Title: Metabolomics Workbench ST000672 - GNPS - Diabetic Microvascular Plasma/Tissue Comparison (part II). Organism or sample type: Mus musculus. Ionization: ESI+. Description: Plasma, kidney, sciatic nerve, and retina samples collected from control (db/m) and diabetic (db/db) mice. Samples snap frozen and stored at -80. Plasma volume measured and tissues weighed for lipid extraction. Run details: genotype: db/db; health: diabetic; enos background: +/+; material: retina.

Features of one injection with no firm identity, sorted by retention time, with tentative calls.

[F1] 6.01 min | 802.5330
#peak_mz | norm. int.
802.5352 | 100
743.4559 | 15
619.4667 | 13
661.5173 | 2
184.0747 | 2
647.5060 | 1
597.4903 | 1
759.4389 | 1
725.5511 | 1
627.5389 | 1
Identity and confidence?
Tentative composition C44H78NNaO8P+. Class: Glycerophospholipids. (p = 0.87).
Peak formulas, by exact mass: 802.5352 = C44H78NNaO8P+ precursor; 725.5511 = C42H78O7P+; 661.5173 = C42H70NaO4+; 627.5389 = C41H71O4+

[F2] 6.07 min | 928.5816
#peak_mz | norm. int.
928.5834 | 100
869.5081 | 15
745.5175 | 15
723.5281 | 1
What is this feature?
Tentative composition C47H88NNaO13P+. This ion alone may not settle the call.

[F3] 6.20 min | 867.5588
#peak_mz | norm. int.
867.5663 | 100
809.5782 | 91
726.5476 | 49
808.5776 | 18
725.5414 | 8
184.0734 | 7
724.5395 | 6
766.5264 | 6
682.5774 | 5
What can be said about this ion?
Tentative composition C46H84NaO11S+. This ion alone may not settle the call. (p = 0.57)
